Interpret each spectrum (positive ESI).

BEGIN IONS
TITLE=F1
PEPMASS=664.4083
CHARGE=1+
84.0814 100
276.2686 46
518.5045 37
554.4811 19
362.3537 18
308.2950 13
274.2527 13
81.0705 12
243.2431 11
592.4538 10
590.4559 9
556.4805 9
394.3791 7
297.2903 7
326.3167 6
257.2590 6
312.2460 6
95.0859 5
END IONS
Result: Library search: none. No formula scored well. By mass alone: 95.0859 C7H11+, 84.0814 C5H10N+, 81.0705 C6H9+. Often a marker: 84.0814 (lysine or pipecolate immonium); isomers are possible. Retention time: 8.0 min.

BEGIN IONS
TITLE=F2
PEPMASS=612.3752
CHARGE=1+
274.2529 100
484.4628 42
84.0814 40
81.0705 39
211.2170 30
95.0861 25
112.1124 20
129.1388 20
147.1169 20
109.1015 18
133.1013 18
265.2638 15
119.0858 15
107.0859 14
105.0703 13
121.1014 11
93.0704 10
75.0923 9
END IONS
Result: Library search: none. No formula scored well. By mass alone: 147.1169 C11H15+, 133.1013 C10H13+, 129.1388 C7H17N2+, 121.1014 C9H13+, 119.0858 C9H11+, 112.1124 C7H14N+, 109.1015 C8H13+, 107.0859 C8H11+, 105.0703 C8H9+, 95.0861 C7H11+, 93.0704 C7H9+, 84.0814 C5H10N+, 81.0705 C6H9+, 75.0923 C3H11N2+. Often a marker: 84.0814 (lysine or pipecolate immonium); isomers are possible. Retention time: 7.9 min.

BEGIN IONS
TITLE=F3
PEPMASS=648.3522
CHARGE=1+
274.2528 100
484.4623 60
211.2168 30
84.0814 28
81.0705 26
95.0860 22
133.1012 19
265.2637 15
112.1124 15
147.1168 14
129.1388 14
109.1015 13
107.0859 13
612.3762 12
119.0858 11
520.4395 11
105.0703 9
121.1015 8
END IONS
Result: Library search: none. No formula scored well. Losses from the precursor: HCl to 612.3762. By mass alone: 147.1168 C11H15+, 133.1012 C10H13+, 129.1388 C7H17N2+, 121.1015 C9H13+, 119.0858 C9H11+, 112.1124 C7H14N+, 109.1015 C8H13+, 107.0859 C8H11+, 105.0703 C8H9+, 95.0860 C7H11+, 84.0814 C5H10N+, 81.0705 C6H9+. Often a marker: 84.0814 (lysine or pipecolate immonium); isomers are possible. Retention time: 8.1 min.

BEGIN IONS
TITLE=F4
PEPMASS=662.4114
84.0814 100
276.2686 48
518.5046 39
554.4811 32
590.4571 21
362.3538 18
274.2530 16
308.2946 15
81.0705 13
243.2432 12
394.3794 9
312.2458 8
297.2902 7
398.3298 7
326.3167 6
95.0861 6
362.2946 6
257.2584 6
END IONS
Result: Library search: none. No formula scored well. By mass alone: 95.0861 C7H11+, 84.0814 C5H10N+, 81.0705 C6H9+. Often a marker: 84.0814 (lysine or pipecolate immonium); isomers are possible. Retention time: 8.0 min.

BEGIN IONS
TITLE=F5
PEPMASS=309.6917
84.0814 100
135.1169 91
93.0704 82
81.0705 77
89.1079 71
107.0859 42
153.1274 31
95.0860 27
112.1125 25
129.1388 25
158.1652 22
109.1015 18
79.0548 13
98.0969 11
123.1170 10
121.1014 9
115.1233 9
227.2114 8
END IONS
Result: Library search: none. No formula scored well. By mass alone: 109.1015 C8H13+, 107.0859 C8H11+, 98.0969 C6H12N+, 95.0860 C7H11+, 93.0704 C7H9+, 89.1079 C4H13N2+, 84.0814 C5H10N+, 81.0705 C6H9+, 79.0548 C6H7+. Often a marker: 84.0814 (lysine or pipecolate immonium); isomers are possible. Retention time: 7.6 min.

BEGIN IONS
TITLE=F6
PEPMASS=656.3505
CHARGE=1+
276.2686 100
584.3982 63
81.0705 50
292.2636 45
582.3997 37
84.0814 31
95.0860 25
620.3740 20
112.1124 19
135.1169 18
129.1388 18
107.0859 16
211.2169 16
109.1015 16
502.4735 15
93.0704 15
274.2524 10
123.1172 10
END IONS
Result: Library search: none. No formula scored well. By mass alone: 135.1169 C10H15+, 129.1388 C7H17N2+, 123.1172 C9H15+, 112.1124 C7H14N+, 109.1015 C8H13+, 107.0859 C8H11+, 95.0860 C7H11+, 93.0704 C7H9+, 84.0814 C5H10N+, 81.0705 C6H9+. Often a marker: 84.0814 (lysine or pipecolate immonium); isomers are possible. Retention time: 7.3 min.

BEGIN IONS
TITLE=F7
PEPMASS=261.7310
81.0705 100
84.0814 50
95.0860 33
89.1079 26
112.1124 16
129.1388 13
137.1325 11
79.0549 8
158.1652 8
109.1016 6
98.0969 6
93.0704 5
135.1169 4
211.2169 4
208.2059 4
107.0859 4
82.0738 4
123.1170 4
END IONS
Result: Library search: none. No formula scored well. Retention time: 8.2 min.

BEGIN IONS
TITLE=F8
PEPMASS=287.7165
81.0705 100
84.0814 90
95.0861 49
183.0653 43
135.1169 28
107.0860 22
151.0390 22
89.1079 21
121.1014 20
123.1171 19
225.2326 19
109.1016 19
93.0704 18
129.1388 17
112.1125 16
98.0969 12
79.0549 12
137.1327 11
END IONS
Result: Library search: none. No formula scored well. By mass alone: 84.0814 C5H10N+, 81.0705 C6H9+, 79.0549 C6H7+. Often a marker: 84.0814 (lysine or pipecolate immonium); isomers are possible. Retention time: 7.4 min.

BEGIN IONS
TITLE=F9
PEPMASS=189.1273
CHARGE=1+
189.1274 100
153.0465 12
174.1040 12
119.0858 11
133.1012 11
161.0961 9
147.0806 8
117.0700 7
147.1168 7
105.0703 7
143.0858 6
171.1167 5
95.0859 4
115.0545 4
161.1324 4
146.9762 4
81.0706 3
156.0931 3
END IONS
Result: Composition C13H17O+; not identified further. (p = 0.99). Retention time: 8.0 min.
Annotated peaks: 189.1274 C13H17O+ (precursor); 174.1040 C12H14O+•; 171.1167 C13H15+ (H2O lost); 161.1324 C12H17+ (CO lost); 161.0961 C11H13O+ (C2H4 lost); 156.0931 C12H12+•; 147.1168 C11H15+ (C2H2O lost); 147.0806 C10H11O+ (C3H6 lost); 143.0858 C11H11+ (C2H6O lost); 133.1012 C10H13+ (C3H4O lost); 119.0858 C9H11+ (C4H6O lost); 117.0700 C9H9+ (C4H8O lost); 115.0545 C9H7+ (C4H10O lost); 105.0703 C8H9+ (C5H8O lost); 95.0859 C7H11+ (C6H6O lost); 81.0706 C6H9+

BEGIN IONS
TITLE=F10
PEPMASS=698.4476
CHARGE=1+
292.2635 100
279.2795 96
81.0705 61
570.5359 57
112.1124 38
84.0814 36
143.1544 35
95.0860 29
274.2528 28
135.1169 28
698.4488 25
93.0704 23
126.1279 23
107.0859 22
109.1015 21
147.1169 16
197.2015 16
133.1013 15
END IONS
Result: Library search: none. No formula scored well. By mass alone: 147.1169 C11H15+, 143.1544 C8H19N2+, 135.1169 C10H15+, 133.1013 C10H13+, 126.1279 C8H16N+, 112.1124 C7H14N+, 109.1015 C8H13+, 107.0859 C8H11+, 95.0860 C7H11+, 93.0704 C7H9+, 84.0814 C5H10N+, 81.0705 C6H9+. Often a marker: 84.0814 (lysine or pipecolate immonium); isomers are possible. Retention time: 7.4 min.

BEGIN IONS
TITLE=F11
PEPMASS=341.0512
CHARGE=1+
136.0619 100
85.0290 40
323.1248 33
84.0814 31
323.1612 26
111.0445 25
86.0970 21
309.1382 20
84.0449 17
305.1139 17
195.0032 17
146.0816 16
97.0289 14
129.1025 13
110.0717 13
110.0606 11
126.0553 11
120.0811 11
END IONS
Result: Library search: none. No formula scored well. By mass alone: 136.0619 C5H6N5+, 129.1025 C6H13N2O+, 126.0553 C6H8NO2+, 120.0811 C8H10N+, 111.0445 C6H7O2+, 110.0717 C5H8N3+, 110.0606 C6H8NO+, 97.0289 C5H5O2+, 86.0970 C5H12N+, 85.0290 C4H5O2+, 84.0814 C5H10N+, 84.0449 C4H6NO+. Often a marker: 136.0619 (protonated adenine), 86.0970 (leucine or isoleucine immonium), 84.0814 (lysine or pipecolate immonium); isomers are possible. Retention time: 0.6 min.

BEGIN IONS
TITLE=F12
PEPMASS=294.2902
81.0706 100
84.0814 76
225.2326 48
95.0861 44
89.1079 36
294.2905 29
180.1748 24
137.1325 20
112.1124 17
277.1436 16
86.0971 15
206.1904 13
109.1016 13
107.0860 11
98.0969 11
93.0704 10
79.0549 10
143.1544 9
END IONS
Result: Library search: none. Ranked ion formulas (unconfirmed): C18H36N3+, score 0.49. By mass alone: 143.1544 C8H19N2+, 137.1325 C10H17+, 112.1124 C7H14N+, 109.1016 C8H13+, 107.0860 C8H11+, 98.0969 C6H12N+, 95.0861 C7H11+, 93.0704 C7H9+, 89.1079 C4H13N2+, 86.0971 C5H12N+, 84.0814 C5H10N+, 81.0706 C6H9+, 79.0549 C6H7+. Often a marker: 84.0814 (lysine or pipecolate immonium); isomers are possible. Retention time: 7.7 min.

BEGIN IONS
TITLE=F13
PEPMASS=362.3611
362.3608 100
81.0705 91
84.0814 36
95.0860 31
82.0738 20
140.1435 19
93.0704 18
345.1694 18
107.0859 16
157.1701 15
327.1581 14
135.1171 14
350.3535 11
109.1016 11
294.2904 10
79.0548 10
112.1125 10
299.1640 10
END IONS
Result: Likely formula C24H44N2 ([M+H]+, ion C24H45N2+). The selected precursor is its M+1 isotope peak. (p = 0.91). Retention time: 8.0 min.

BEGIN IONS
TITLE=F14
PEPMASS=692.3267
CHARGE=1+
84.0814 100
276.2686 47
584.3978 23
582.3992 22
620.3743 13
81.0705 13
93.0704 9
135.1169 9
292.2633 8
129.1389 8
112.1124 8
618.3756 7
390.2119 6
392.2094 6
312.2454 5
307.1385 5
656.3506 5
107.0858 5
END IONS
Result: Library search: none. No formula scored well. By mass alone: 135.1169 C10H15+, 129.1389 C7H17N2+, 112.1124 C7H14N+, 93.0704 C7H9+, 84.0814 C5H10N+, 81.0705 C6H9+. Often a marker: 84.0814 (lysine or pipecolate immonium); isomers are possible. Retention time: 7.6 min.

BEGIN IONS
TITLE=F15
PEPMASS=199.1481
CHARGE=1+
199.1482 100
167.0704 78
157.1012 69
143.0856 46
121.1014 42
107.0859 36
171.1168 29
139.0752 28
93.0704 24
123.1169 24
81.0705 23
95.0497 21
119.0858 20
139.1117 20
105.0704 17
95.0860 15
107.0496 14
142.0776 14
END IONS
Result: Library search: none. No formula scored well. Losses from the precursor: C2H4 to 171.1168, C3H6 to 157.1012, C4H8 to 143.0856, C6H6 to 121.1014. By mass alone: 171.1168 C13H15+, 157.1012 C12H13+, 143.0856 C11H11+, 121.1014 C9H13+, 119.0858 C9H11+, 107.0859 C8H11+, 105.0704 C8H9+, 95.0860 C7H11+, 93.0704 C7H9+, 81.0705 C6H9+. Retention time: 7.6 min.

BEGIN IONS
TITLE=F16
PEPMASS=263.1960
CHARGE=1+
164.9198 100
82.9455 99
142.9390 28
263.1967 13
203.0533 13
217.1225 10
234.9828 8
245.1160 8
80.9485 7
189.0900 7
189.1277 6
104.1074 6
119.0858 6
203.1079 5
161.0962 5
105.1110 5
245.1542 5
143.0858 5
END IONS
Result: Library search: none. No formula scored well. By mass alone: 104.1074 C5H14NO+. Retention time: 0.6 min.

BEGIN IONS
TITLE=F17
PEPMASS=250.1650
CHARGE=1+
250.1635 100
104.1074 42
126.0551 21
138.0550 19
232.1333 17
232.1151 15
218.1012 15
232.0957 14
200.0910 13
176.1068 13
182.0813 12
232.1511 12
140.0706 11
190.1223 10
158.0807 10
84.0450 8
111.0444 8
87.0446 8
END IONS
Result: Best ion formula, uncertain: C11H24NO5+. The call may need more than this one scan. Retention time: 0.6 min.

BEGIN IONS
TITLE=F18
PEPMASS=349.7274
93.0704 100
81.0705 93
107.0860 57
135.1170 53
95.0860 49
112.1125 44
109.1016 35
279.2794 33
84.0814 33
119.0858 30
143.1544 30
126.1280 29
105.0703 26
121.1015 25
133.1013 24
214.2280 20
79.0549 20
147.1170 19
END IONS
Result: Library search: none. No formula scored well. By mass alone: 147.1170 C11H15+, 143.1544 C8H19N2+, 135.1170 C10H15+, 133.1013 C10H13+, 126.1280 C8H16N+, 121.1015 C9H13+, 119.0858 C9H11+, 112.1125 C7H14N+, 109.1016 C8H13+, 107.0860 C8H11+, 105.0703 C8H9+, 95.0860 C7H11+, 93.0704 C7H9+, 84.0814 C5H10N+, 81.0705 C6H9+, 79.0549 C6H7+. Often a marker: 84.0814 (lysine or pipecolate immonium); isomers are possible. Retention time: 7.5 min.

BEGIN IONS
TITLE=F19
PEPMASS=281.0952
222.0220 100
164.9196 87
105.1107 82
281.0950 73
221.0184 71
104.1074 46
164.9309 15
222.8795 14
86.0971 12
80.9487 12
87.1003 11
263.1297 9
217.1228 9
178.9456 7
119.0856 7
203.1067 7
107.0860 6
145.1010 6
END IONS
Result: Composition C8H20NNaO6P+; not identified further. The selected precursor is its M+1 isotope peak. Retention time: 0.6 min.

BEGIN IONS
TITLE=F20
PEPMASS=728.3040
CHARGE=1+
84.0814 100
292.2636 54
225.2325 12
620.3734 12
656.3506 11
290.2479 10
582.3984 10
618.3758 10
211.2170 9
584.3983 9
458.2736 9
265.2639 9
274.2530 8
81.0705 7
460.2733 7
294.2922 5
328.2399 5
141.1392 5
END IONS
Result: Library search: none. No formula scored well. By mass alone: 84.0814 C5H10N+, 81.0705 C6H9+. Often a marker: 84.0814 (lysine or pipecolate immonium); isomers are possible. Retention time: 7.5 min.

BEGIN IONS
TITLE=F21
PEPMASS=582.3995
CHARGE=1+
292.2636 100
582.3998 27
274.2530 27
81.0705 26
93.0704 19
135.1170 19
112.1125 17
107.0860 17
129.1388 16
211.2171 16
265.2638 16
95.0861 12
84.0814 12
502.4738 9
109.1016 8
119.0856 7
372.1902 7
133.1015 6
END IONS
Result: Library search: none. No formula scored well. By mass alone: 135.1170 C10H15+, 133.1015 C10H13+, 129.1388 C7H17N2+, 119.0856 C9H11+, 112.1125 C7H14N+, 109.1016 C8H13+, 107.0860 C8H11+, 95.0861 C7H11+, 93.0704 C7H9+, 84.0814 C5H10N+, 81.0705 C6H9+. Retention time: 6.7 min.

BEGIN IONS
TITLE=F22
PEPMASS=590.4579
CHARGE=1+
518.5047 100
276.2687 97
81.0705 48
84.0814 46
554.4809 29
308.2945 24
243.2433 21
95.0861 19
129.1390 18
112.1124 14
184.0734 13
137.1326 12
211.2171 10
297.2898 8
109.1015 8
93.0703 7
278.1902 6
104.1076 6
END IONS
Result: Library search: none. No formula scored well. By mass alone: 137.1326 C10H17+, 129.1390 C7H17N2+, 112.1124 C7H14N+, 109.1015 C8H13+, 104.1076 C5H14NO+, 95.0861 C7H11+, 93.0703 C7H9+, 84.0814 C5H10N+, 81.0705 C6H9+. Often a marker: 84.0814 (lysine or pipecolate immonium); isomers are possible. Retention time: 7.4 min.

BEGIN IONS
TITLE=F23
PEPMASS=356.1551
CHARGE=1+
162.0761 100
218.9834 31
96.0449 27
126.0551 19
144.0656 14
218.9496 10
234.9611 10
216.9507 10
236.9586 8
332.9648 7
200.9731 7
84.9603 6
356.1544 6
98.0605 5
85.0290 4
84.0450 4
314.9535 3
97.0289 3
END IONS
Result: [M+H]+ of C13H25NO10; a weak lead is COC1C(O)C(O)C(O)C(OC2OC(CO)C(O)C(O)C2N)C1O or something close to it. (p = 0.50). Retention time: 0.5 min.
Annotated peaks: 356.1544 C13H26NO10+ (precursor); 162.0761 C6H12NO4+; 144.0656 C6H10NO3+; 126.0551 C6H8NO2+; 98.0605 C5H8NO+; 96.0449 C5H6NO+

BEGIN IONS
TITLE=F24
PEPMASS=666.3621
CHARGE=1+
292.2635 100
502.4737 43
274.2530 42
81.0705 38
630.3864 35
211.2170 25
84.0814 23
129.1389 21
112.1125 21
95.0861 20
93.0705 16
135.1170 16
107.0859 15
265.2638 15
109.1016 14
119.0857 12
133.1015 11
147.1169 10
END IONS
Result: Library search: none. No formula scored well. Losses from the precursor: HCl to 630.3864. By mass alone: 147.1169 C11H15+, 135.1170 C10H15+, 133.1015 C10H13+, 129.1389 C7H17N2+, 119.0857 C9H11+, 112.1125 C7H14N+, 109.1016 C8H13+, 107.0859 C8H11+, 95.0861 C7H11+, 93.0705 C7H9+, 84.0814 C5H10N+, 81.0705 C6H9+. Often a marker: 84.0814 (lysine or pipecolate immonium); isomers are possible. Retention time: 7.0 min.

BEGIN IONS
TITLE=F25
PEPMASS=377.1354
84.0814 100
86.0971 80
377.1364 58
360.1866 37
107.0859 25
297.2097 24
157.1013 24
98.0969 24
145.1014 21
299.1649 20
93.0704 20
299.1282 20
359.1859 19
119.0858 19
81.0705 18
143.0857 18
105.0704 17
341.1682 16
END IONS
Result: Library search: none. No formula scored well. By mass alone: 157.1013 C12H13+, 145.1014 C11H13+, 143.0857 C11H11+, 119.0858 C9H11+, 107.0859 C8H11+, 105.0704 C8H9+, 98.0969 C6H12N+, 93.0704 C7H9+, 86.0971 C5H12N+, 84.0814 C5H10N+, 81.0705 C6H9+. Often a marker: 86.0971 (leucine or isoleucine immonium), 84.0814 (lysine or pipecolate immonium); isomers are possible. Retention time: 7.5 min.

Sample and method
Source given for the study: environmental samples
MS platform: Q Exactive
Preparation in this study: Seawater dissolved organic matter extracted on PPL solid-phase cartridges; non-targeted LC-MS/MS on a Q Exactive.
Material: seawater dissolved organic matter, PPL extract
Extract: PPL solid-phase extraction
Setting: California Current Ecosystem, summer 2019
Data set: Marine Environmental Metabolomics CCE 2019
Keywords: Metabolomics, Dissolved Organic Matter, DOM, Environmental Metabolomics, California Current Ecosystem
